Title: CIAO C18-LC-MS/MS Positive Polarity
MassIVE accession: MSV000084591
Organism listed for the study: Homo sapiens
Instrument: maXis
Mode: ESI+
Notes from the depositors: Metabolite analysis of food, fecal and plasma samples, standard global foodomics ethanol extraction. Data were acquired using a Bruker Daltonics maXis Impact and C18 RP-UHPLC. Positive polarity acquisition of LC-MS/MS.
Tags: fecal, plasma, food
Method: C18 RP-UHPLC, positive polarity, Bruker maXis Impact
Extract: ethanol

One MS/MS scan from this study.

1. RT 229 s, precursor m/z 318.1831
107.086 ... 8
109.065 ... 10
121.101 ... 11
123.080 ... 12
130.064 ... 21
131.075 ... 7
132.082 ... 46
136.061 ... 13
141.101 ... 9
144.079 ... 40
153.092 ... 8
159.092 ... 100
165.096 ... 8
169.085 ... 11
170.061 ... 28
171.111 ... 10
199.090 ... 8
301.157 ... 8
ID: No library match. Formula: undetermined. Small ions: 159.092 C10H11N2+, 132.082 C9H10N+, 109.065 C7H9O+.
